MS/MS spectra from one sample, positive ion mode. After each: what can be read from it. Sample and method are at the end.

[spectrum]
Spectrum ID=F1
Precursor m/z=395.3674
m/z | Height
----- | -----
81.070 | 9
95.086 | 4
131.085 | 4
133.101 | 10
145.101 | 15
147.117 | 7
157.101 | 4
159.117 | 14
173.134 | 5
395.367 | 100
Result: Ion formula probably C29H47+. Likely class: Steroids and steroid derivatives. RT = 501 s.
Assigned peaks: 395.367 C29H47+ precursor; 159.117 C12H15+; 157.101 C12H13+; 147.117 C11H15+; 145.101 C11H13+; 133.101 C10H13+; 131.085 C10H11+; 95.086 C7H11+; 81.070 C6H9+
Chance of each structure: Ikshusterol, CCC(CCC(C)C1CCC2C3C(O)C=C4CC(O)CCC4(C)C3CCC12C)C(C)C as [M+H-2H2O]+ 0.19; Stigmast-4-ene-3,6-diol, CCC(CCC(C)C1CCC2C3CC(O)C4=CC(O)CCC4(C)C3CCC12C)C(C)C as [M+H-2H2O]+ 0.04; CCC(CCC(C)C1CCC2C3C=CC4=CC=CCC4(C)C3CCC12C)C(C)C as [M+H]+ 0.04; something else 0.73

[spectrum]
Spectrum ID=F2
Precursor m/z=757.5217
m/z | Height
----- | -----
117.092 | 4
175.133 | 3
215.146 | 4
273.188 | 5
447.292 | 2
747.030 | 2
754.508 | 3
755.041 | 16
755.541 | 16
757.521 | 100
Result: Ion formula probably C41H75NO9P+. The selected precursor is its M+1 isotope peak. RT = 504 s

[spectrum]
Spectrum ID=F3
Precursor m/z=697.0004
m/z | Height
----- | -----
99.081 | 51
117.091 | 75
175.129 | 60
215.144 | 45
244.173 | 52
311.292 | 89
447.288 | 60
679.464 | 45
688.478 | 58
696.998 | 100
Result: Low-mass fragments fit 117.091 C6H13O2+, 99.081 C6H11O+. RT = 482 s

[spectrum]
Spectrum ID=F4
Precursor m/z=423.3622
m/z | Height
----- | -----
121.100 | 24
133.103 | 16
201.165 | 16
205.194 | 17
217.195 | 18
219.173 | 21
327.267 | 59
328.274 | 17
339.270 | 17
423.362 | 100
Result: C30H47O+; most likely C30H46O as [M+H]+. No structure assigned. RT = 501 s.
Assigned peaks: 423.362 C30H47O+ precursor; 328.274 C23H36O+•; 327.267 C23H35O+; 219.173 C15H23O+; 217.195 C16H25+; 205.194 C15H25+; 121.100 C9H13+

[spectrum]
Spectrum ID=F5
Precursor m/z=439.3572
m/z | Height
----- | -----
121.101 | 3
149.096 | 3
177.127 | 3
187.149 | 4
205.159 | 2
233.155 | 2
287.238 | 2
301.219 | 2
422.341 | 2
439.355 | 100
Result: The ion is C30H47O2+. RT = 491 s

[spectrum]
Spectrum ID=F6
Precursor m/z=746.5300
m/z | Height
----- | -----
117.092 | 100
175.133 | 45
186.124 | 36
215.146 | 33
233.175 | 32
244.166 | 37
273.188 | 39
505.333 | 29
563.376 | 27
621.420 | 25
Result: Low-mass fragments fit 117.092 C6H13O2+. RT = 503 s

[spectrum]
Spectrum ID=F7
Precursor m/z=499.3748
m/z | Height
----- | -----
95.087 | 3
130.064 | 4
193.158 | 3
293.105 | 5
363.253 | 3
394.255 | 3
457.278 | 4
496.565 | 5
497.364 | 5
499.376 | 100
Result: Ion formula probably C30H52NaO4+. A better scan would help confirm this. RT = 485 s

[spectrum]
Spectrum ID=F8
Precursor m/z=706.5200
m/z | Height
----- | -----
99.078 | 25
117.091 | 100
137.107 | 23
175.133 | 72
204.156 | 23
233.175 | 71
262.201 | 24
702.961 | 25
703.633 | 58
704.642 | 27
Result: Low-mass fragments fit 137.107 C8H13N2+. RT = 492 s

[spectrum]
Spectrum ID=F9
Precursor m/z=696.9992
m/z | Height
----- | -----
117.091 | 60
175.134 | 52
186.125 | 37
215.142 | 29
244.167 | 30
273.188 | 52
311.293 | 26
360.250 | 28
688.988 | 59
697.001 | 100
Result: Low-mass fragments fit 117.091 C6H13O2+. RT = 483 s

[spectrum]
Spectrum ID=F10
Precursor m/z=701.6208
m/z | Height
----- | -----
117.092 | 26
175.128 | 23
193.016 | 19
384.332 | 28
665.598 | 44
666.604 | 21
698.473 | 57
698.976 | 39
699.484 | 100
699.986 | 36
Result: The ion is C44H81N2O4+. A better scan would help confirm this. Some main peaks are unassigned, so the spectrum may be mixed. RT = 489 s

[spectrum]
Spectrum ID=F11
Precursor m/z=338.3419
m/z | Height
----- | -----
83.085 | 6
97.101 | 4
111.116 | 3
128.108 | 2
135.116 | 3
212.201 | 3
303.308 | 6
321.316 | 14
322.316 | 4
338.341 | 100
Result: C22H44NO+; most likely C22H43NO as [M+H]+. No structure assigned. Likely class: Fatty Acyls. RT = 499 s.
Assigned peaks: 338.341 C22H44NO+ precursor; 321.316 C22H41O+; 212.201 C13H26NO+; 135.116 C10H15+; 128.108 C7H14NO+; 111.116 C8H15+; 97.101 C7H13+; 83.085 C6H11+

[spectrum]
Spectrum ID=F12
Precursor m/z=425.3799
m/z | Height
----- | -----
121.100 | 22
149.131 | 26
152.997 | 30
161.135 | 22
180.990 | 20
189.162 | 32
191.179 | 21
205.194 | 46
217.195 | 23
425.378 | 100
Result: Ion formula probably C30H49O+. RT = 486 s

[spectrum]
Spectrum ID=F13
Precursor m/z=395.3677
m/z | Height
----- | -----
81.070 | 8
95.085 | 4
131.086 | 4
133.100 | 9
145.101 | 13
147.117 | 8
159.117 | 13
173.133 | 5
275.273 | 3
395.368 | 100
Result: Ion formula probably C29H47+. Likely class: Steroids and steroid derivatives. RT = 502 s.
Assigned peaks: 395.368 C29H47+ precursor; 275.273 C20H35+; 173.133 C13H17+; 159.117 C12H15+; 147.117 C11H15+; 145.101 C11H13+; 133.100 C10H13+; 131.086 C10H11+; 95.085 C7H11+; 81.070 C6H9+
Chance of each structure: Ikshusterol, CCC(CCC(C)C1CCC2C3C(O)C=C4CC(O)CCC4(C)C3CCC12C)C(C)C as [M+H-2H2O]+ 0.19; Stigmast-4-ene-3,6-diol, CCC(CCC(C)C1CCC2C3CC(O)C4=CC(O)CCC4(C)C3CCC12C)C(C)C as [M+H-2H2O]+ 0.04; CCC(CCC(C)C1CCC2C3C=CC4=CC=CCC4(C)C3CCC12C)C(C)C as [M+H]+ 0.04; something else 0.73

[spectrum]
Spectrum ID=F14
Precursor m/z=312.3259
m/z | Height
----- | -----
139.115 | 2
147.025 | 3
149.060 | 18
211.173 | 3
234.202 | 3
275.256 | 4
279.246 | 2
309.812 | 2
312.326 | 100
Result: Ion formula probably C20H42NO+. A better scan would help confirm this. RT = 496 s

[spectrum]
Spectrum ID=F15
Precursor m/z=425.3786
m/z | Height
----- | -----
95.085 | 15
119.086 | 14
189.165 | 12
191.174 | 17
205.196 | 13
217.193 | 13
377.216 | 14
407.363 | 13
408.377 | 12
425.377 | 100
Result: The ion is C30H49O+. RT = 487 s

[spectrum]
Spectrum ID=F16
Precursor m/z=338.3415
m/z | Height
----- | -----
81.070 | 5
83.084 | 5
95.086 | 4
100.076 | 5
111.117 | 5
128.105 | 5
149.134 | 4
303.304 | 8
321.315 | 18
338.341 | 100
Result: The ion is C22H44NO+. A better scan would help confirm this. RT = 498 s

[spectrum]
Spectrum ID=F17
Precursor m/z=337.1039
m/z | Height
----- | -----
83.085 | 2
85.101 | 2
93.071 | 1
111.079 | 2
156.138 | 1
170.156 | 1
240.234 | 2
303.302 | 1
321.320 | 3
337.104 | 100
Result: Ion formula probably C18H18NaO5+. A better scan would help confirm this. RT = 504 s

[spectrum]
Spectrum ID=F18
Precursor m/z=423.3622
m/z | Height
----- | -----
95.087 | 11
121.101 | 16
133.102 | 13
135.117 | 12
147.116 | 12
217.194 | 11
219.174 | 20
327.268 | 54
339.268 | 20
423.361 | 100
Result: C30H47O+; most likely C30H46O as [M+H]+. No structure assigned. RT = 500 s.
Assigned peaks: 423.361 C30H47O+ precursor; 339.268 C24H35O+; 327.268 C23H35O+; 219.174 C15H23O+; 217.194 C16H25+; 147.116 C11H15+; 135.117 C10H15+; 133.102 C10H13+; 121.101 C9H13+

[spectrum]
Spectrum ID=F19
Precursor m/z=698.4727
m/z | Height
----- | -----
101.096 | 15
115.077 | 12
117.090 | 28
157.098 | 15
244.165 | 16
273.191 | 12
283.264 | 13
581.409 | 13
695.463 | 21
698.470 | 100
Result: Low-mass fragments fit 101.096 C6H13O+. RT = 485 s

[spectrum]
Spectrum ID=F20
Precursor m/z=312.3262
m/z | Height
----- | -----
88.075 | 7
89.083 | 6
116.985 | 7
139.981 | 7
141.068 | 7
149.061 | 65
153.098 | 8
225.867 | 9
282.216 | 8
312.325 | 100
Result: The ion is C20H42NO+. A better scan would help confirm this. RT = 481 s

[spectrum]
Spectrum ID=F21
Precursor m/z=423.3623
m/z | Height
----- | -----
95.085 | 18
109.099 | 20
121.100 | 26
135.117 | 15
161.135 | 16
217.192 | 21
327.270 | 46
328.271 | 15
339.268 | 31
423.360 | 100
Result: C30H47O+; most likely C30H46O as [M+H]+. No structure assigned. RT = 499 s

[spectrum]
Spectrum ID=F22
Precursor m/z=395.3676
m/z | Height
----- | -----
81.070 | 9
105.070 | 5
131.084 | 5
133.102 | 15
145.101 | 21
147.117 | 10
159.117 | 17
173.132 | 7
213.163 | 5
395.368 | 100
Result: Ion formula probably C29H47+. Likely class: Steroids and steroid derivatives. RT = 500 s.
Assigned peaks: 395.368 C29H47+ precursor; 213.163 C16H21+; 173.132 C13H17+; 159.117 C12H15+; 147.117 C11H15+; 145.101 C11H13+; 133.102 C10H13+; 105.070 C8H9+; 81.070 C6H9+
Chance of each structure: Ikshusterol, CCC(CCC(C)C1CCC2C3C(O)C=C4CC(O)CCC4(C)C3CCC12C)C(C)C as [M+H-2H2O]+ 0.19; Stigmast-4-ene-3,6-diol, CCC(CCC(C)C1CCC2C3CC(O)C4=CC(O)CCC4(C)C3CCC12C)C(C)C as [M+H-2H2O]+ 0.04; CCC(CCC(C)C1CCC2C3C=CC4=CC=CCC4(C)C3CCC12C)C(C)C as [M+H]+ 0.04; something else 0.73

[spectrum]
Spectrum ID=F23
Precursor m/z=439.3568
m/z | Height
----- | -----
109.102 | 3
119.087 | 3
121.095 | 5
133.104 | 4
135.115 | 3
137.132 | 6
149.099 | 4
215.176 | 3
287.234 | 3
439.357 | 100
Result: The ion is C30H47O2+. RT = 492 s

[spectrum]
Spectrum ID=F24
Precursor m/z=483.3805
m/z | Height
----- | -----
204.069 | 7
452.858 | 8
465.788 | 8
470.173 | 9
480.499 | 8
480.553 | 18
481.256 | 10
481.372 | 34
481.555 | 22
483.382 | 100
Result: Ion formula probably C32H51O3+. A better scan would help confirm this. RT = 495 s

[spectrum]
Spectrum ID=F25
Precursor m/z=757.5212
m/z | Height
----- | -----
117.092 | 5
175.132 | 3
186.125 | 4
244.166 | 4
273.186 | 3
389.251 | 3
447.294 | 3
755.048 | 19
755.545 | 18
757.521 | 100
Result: Low-mass fragments fit 117.092 C6H13O2+. RT = 503 s

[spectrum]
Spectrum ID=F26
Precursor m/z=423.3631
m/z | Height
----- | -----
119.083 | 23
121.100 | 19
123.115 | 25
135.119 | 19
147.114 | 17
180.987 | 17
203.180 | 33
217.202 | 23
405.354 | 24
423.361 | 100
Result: Ion formula probably C30H47O+. RT = 496 s

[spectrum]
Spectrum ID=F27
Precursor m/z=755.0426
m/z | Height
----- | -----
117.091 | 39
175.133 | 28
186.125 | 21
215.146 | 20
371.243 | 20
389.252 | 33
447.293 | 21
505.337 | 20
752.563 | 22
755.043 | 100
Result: Low-mass fragments fit 117.091 C6H13O2+. RT = 503 s

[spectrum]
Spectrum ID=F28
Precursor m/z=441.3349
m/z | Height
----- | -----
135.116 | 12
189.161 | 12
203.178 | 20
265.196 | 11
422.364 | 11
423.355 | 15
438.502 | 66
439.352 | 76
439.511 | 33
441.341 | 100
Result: Low-mass fragments fit 135.116 C10H15+. RT = 494 s

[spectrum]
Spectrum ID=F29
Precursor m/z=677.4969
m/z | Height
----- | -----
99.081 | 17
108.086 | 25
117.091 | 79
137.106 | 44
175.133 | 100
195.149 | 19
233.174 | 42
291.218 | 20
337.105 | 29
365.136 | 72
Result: Ion formula probably C40H69O8+. A better scan would help confirm this. RT = 482 s.
Assigned peaks: 291.218 C15H31O5+; 233.174 C12H25O4+; 175.133 C9H19O3+; 117.091 C6H13O2+; 99.081 C6H11O+

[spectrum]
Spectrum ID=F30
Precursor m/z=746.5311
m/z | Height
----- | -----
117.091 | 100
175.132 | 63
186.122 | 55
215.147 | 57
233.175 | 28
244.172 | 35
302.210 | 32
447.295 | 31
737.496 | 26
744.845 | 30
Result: No confident match or formula. RT = 503 s

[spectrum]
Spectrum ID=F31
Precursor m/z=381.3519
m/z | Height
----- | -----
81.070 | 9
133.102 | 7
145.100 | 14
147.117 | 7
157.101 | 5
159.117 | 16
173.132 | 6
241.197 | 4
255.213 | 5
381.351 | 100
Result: C28H45+; most likely C28H48O2 as [M+H-2H2O]+. No structure assigned. Likely class: Steroids and steroid derivatives. RT = 486 s.
Assigned peaks: 381.351 C28H45+ precursor; 173.132 C13H17+; 159.117 C12H15+; 157.101 C12H13+; 147.117 C11H15+; 133.102 C10H13+; 81.070 C6H9+
Chance of each structure for C28H48O2 [M+H-2H2O]+: CC(C)C(C)CCC(C)C1CCC2C3C(O)C=C4CC(O)CCC4(C)C3CCC12C 0.10; something else 0.90

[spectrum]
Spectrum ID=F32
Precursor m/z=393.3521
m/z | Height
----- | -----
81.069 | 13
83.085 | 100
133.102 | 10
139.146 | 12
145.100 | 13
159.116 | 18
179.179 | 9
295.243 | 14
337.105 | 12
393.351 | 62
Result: Ion formula probably C29H45+. A better scan would help confirm this. RT = 493 s.
Assigned peaks: 393.351 C29H45+ precursor; 295.243 C22H31+; 179.179 C13H23+; 159.116 C12H15+; 145.100 C11H13+; 133.102 C10H13+; 83.085 C6H11+; 81.069 C6H9+

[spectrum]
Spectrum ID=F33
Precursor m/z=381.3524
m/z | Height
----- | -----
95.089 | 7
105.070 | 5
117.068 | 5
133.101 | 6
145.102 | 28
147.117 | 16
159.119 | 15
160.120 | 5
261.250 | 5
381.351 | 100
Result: Ion formula probably C28H45+. A better scan would help confirm this. RT = 484 s

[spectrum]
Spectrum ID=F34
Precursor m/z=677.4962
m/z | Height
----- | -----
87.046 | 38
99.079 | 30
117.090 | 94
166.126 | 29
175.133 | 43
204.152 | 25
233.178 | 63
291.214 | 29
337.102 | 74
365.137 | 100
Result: Ion formula probably C40H69O8+. A better scan would help confirm this. RT = 481 s

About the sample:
Source: Homo sapiens
Acquired on: maXis
Material: feces
Title: Danone fermentation study
Keywords: fecal, fermentation, fermented foods
